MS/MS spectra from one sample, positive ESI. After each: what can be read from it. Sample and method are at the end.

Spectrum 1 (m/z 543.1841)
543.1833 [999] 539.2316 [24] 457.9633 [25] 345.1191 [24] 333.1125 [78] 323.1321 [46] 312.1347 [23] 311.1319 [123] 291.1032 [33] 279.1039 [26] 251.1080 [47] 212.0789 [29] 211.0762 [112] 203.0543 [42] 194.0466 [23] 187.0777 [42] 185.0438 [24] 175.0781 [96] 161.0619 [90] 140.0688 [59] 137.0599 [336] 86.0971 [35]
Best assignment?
Low-mass fragments fit 86.0971 C5H12N+. It comes off at 2.6 min.

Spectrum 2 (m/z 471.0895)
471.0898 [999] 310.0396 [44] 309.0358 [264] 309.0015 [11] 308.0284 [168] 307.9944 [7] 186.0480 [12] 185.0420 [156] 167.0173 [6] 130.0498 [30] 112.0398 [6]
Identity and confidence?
Ion formula C21H20NaO11+; adduct and structure open. May be an in-source fragment. It comes off at 2.7 min.

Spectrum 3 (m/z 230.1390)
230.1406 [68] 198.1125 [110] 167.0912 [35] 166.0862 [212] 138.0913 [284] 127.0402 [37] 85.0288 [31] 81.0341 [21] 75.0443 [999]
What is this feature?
Likely formula C11H19NO4 ([M+H]+, ion C11H20NO4+). It comes off at 2.6 min.
Annotated peaks: 75.0443 = C3H7O2+; 138.0913 = C8H12NO+; 166.0862 = C9H12NO2+; 198.1125 = C10H16NO3+; 230.1406 = C11H20NO4+ (precursor)

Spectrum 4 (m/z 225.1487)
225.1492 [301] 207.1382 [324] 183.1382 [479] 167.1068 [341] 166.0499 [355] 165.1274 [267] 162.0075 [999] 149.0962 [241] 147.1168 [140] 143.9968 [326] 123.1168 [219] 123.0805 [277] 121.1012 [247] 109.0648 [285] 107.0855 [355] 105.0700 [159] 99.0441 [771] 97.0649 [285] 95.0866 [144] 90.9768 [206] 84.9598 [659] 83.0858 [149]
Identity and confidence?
Likely formula C13H20O3 ([M+H]+, ion C13H21O3+). It comes off at 2.7 min.
Annotated peaks: 83.0858 = C6H11+; 95.0866 = C7H11+; 97.0649 = C6H9O+; 99.0441 = C5H7O2+; 105.0700 = C8H9+; 107.0855 = C8H11+; 109.0648 = C7H9O+; 121.1012 = C9H13+; 123.0805 = C8H11O+; 123.1168 = C9H15+; 147.1168 = C11H15+; 149.0962 = C10H13O+; 165.1274 = C11H17O+; 167.1068 = C10H15O2+; 183.1382 = C11H19O2+; 207.1382 = C13H19O2+; 225.1492 = C13H21O3+ (precursor)

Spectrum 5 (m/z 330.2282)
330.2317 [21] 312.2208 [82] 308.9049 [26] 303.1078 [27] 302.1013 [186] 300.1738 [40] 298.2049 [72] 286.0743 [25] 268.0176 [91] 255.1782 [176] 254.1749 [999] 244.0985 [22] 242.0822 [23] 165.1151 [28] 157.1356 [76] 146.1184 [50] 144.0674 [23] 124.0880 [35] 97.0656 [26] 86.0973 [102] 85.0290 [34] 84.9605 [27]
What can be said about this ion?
Ion formula probably C17H32NO5+. This scan alone may not settle the call. It comes off at 2.7 min.
Annotated peaks: 254.1749 = C14H24NO3+

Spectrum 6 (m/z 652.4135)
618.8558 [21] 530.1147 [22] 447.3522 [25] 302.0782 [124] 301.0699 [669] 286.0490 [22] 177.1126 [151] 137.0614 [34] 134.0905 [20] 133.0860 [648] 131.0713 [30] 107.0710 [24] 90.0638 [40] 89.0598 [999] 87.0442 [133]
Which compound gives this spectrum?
Likely HO-PEG14-OH, OCCOCCOCCOCCOCCOCCOCCOCCOCCOCCOCCOCCOCCOCCO (C28H58O15, [M+NH4]+). Class: Organooxygen compounds. It comes off at 2.5 min.
Annotated peaks: 87.0442 = C4H7O2+; 89.0598 = C4H9O2+ (piece *CCOCCO); 133.0860 = C6H13O3+ (piece *CCOCCOCCO); 177.1126 = C8H17O4+ (piece *CCOCCOCCOCCO)
Candidates for C28H58O15 [M+NH4]+, with the chance of each: HO-PEG14-OH, OCCOCCOCCOCCOCCOCCOCCOCCOCCOCCOCCOCCOCCOCCO 79%; none of these 21%

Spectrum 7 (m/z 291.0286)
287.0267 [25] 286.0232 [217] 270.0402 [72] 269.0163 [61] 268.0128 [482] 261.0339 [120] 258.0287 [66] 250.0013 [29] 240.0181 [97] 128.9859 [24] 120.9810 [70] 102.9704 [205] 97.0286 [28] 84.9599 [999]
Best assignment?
Likely calcium adduct ion: CaC11H11N2O5+. It comes off at 2.6 min.

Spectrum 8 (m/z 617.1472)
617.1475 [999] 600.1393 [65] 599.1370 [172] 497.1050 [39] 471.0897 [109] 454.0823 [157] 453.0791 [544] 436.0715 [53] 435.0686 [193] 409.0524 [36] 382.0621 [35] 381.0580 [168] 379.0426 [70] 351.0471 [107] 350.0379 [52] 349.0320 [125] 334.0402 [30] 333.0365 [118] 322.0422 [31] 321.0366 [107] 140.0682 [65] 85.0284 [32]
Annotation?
[M+Na]+ of C27H30O15; probably 2''-O-rhamnosylisoorietin, CC1OC(OC2C(c3c(O)cc4oc(-c5ccc(O)c(O)c5)cc(=O)c4c3O)OC(CO)C(O)C2O)C(O)C(O)C1O or a near isomer. It comes off at 2.7 min.
Annotated peaks: 85.0284 = C4H5O2+; 321.0366 = C16H10NaO6+; 333.0365 = C17H10NaO6+; 349.0320 = C17H10NaO7+; 351.0471 = C17H12NaO7+; 379.0426 = C18H12NaO8+; 381.0580 = C18H14NaO8+; 409.0524 = C19H14NaO9+; 435.0686 = C21H16NaO9+; 453.0791 = C21H18NaO10+; 471.0897 = C21H20NaO11+; 497.1050 = C23H22NaO11+; 599.1370 = C27H28NaO14+; 617.1475 = C27H30NaO15+ (precursor)
Candidates for C27H30O15 [M+Na]+, with the chance of each: 2''-O-rhamnosylisoorietin, CC1OC(OC2C(c3c(O)cc4oc(-c5ccc(O)c(O)c5)cc(=O)c4c3O)OC(CO)C(O)C2O)C(O)C(O)C1O 33%; Orientin 2''-O-rhamnoside, CC1OC(OC2C(c3c(O)cc(O)c4c(=O)cc(-c5ccc(O)c(O)c5)oc34)OC(CO)C(O)C2O)C(O)C(O)C1O 4%; none of these 63%

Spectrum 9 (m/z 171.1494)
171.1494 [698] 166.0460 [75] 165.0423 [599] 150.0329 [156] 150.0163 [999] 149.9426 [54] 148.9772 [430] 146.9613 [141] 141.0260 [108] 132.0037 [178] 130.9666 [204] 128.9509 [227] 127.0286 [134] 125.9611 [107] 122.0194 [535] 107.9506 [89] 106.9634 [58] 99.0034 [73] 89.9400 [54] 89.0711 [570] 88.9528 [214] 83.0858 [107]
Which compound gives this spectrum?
Ion formula probably C9H19N2O+. This ion alone may not settle the call. Much of the strong signal is not assigned to this ion. It comes off at 2.5 min.

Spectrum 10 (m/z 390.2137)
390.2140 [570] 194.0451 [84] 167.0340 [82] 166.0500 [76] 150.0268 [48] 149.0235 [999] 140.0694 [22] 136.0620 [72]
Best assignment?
Low-mass fragments fit 136.0620 C5H6N5+. Tentative formulas, best first: C19H28N5O4+ (93% of fragment height). It comes off at 2.6 min.

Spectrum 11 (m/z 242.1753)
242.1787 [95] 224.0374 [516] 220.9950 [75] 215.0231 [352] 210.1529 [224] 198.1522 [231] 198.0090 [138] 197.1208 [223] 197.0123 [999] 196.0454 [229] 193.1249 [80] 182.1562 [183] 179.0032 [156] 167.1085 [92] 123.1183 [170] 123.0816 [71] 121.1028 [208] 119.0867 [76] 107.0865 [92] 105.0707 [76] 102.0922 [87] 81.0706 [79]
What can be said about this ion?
Ion formula probably C13H24NO3+. Much of the strong signal is not assigned to this ion. It comes off at 2.5 min.

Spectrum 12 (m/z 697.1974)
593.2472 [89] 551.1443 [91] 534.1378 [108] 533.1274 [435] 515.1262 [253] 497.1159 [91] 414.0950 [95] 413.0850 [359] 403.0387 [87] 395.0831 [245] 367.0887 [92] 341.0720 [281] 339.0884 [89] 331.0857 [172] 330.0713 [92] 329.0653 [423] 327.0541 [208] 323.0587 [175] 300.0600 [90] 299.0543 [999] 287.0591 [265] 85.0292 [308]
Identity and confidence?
Ion formula probably C31H37O18+. It comes off at 2.7 min.
Annotated peaks: 85.0292 = C4H5O2+; 299.0543 = C16H11O6+; 329.0653 = C17H13O7+; 341.0720 = C11H17O12+; 367.0887 = C13H19O12+; 395.0831 = C14H19O13+; 497.1159 = C18H25O16+; 515.1262 = C18H27O17+; 533.1274 = C25H25O13+; 534.1378 = C25H26O13+•

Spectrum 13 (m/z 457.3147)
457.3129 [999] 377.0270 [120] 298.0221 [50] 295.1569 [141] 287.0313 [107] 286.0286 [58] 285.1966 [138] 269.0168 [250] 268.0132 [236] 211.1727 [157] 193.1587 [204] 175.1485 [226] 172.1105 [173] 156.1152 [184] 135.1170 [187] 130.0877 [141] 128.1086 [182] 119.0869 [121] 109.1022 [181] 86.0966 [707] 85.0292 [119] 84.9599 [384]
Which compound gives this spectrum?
Low-mass fragments fit 135.1170 C10H15+, 86.0966 C5H12N+, 85.0292 C4H5O2+. Commonly read as 86.0966 (leucine or isoleucine immonium), though other structures fit. It comes off at 2.6 min.

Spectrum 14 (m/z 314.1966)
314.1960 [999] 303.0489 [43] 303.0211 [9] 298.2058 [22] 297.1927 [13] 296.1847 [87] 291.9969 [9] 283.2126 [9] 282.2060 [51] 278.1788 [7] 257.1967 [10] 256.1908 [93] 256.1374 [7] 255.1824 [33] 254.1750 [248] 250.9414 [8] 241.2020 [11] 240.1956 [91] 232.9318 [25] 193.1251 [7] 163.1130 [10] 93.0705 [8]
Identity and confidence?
Ion formula probably C16H28NO5+. This scan alone may not settle the call. It comes off at 2.6 min.
Annotated peaks: 240.1956 = C14H26NO2+; 254.1750 = C14H24NO3+; 256.1908 = C14H26NO3+; 296.1847 = C16H26NO4+; 314.1960 = C16H28NO5+ (precursor)

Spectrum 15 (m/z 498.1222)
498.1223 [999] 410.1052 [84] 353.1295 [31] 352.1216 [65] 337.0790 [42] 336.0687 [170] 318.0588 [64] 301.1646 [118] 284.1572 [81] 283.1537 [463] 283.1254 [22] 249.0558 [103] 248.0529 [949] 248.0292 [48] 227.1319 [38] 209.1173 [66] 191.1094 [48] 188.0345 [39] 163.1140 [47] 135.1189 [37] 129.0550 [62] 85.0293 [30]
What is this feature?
Ion formula probably C19H25NNaO13+. It comes off at 2.5 min.
Annotated peaks: 129.0550 = C6H9O3+; 188.0345 = C10H6NO3+; 209.1173 = C12H17O3+; 248.0529 = C10H11NNaO5+; 283.1537 = C15H23O5+; 318.0588 = C13H13NNaO7+; 336.0687 = C13H15NNaO8+; 410.1052 = C16H21NNaO10+; 498.1223 = C19H25NNaO13+ (precursor)

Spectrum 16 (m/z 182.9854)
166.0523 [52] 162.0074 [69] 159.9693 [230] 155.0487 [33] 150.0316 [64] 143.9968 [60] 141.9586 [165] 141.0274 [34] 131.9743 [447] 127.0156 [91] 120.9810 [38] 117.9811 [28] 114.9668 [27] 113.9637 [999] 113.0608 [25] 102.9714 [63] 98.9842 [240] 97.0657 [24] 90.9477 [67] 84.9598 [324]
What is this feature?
Likely inorganic or metal-containing ion. It comes off at 2.7 min.

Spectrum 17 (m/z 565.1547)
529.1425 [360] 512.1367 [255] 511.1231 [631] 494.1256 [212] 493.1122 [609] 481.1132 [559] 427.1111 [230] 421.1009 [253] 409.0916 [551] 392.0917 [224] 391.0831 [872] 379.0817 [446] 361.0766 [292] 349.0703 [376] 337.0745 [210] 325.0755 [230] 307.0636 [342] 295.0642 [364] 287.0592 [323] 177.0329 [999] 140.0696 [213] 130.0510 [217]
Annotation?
[M+H]+ of C26H28O14: O=c1cc(-c2ccc(O)cc2)oc2c(C3OC(CO)C(O)C(O)C3O)c(O)c(C3OC(CO)C(O)C3O)c(O)c12, or an isomer much like it. It comes off at 2.6 min.

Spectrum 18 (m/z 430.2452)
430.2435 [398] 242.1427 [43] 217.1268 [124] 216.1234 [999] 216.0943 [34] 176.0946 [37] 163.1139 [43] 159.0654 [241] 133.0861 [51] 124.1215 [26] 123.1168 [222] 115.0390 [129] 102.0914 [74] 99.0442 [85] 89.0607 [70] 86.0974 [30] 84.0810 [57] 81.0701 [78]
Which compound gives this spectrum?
Likely COC(=O)CCC(=O)OCCN1C(C)(C)CC(OC(=O)CCC(=O)OC)CC1(C)C (C21H35NO8, [M+H]+). Class: Carboxylic acids and derivatives. It comes off at 2.6 min.
Annotated peaks: 81.0701 = C6H9+; 84.0810 = C5H10N+ tetrahydropyridinium (piperidine type); 89.0607 = C4H9O2+ (piece *CCC(=O)OC); 99.0442 = C5H7O2+; 102.0914 = C5H12NO+; 115.0390 = C5H7O3+ (piece *C(=O)CCC(=O)OC); 123.1168 = C9H15+; 133.0861 = C6H13O3+; 159.0654 = C7H11O4+ (piece *CCOC(=O)CCC(=O)OC); 216.1234 = C10H18NO4+; 430.2435 = C21H36NO8+ (precursor)
Candidates for C21H35NO8 [M+H]+, with the chance of each: COC(=O)CCC(=O)OCCN1C(C)(C)CC(OC(=O)CCC(=O)OC)CC1(C)C 78%; none of these 22%

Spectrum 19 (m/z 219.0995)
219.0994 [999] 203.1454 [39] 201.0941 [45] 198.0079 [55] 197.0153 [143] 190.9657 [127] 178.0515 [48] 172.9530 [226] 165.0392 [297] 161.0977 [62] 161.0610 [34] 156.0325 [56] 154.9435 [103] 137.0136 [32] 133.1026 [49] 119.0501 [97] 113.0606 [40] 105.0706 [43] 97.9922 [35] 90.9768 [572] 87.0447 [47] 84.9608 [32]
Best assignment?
Ion formula C11H16NaO3+; adduct and structure open. This ion alone may not settle the call. Much of the strong signal is not assigned to this ion. It comes off at 2.5 min.

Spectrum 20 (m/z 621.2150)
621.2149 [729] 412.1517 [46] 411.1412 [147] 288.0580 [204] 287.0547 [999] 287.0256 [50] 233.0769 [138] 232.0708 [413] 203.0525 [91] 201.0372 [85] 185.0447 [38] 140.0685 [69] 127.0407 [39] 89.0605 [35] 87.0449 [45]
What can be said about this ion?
Likely formula C28H38O14 ([M+Na]+, ion C28H38NaO14+). It comes off at 2.5 min.
Annotated peaks: 87.0449 = C4H7O2+; 201.0372 = C6H10NaO6+; 203.0525 = C6H12NaO6+; 232.0708 = C11H13NaO4+•; 287.0256 = C7H11O12+; 287.0547 = C15H11O6+; 411.1412 = C21H24NaO7+; 621.2149 = C28H38NaO14+ (precursor)
Candidates for C28H38O14 [M+Na]+, with the chance of each: COc1cc(C(O)C(COC2OC(CO)C(O)C(O)C2O)Oc2c(OC)cc(CC=CO)cc2OC)cc(OC)c1O 10%; COc1cc(C(OC2OC(CO)C(O)C(O)C2O)C(CO)Oc2c(OC)cc(C=CCO)cc2OC)cc(OC)c1O 9%; COc1cc(C=CCO)cc(OC)c1OC(CO)C(O)c1cc(OC)c(OC2OC(CO)C(O)C(O)C2O)c(OC)c1 4%; none of these 77%

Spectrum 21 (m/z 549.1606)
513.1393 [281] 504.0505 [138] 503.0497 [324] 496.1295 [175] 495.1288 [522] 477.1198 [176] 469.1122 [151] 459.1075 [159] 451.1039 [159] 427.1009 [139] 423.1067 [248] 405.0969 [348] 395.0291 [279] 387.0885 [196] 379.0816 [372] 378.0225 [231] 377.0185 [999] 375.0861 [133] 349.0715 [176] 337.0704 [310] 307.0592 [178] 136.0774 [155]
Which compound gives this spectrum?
Likely formula C26H28O13 ([M+H]+, ion C26H29O13+). It comes off at 2.6 min.

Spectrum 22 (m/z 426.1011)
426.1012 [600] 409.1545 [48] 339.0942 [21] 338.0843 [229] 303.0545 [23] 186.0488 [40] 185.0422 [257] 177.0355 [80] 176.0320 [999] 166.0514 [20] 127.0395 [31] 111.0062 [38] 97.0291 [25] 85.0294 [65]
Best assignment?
Likely formula C16H21NO11 ([M+Na]+, ion C16H21NNaO11+). It comes off at 2.5 min.
Annotated peaks: 85.0294 = C4H5O2+; 176.0320 = C7H7NNaO3+; 185.0422 = C6H10NaO5+; 338.0843 = C13H17NNaO8+; 426.1012 = C16H21NNaO11+ (precursor)

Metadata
Organism: Zea mays with Bacillus subtilis
Instrument: Q-Exactive
Preparation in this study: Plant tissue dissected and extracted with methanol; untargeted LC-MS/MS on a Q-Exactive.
Treatment: Bacillus subtilis inoculation
Extract: methanol
Material: corn plant tissue
Study: Corn-Bacillus Interaction V
Tags: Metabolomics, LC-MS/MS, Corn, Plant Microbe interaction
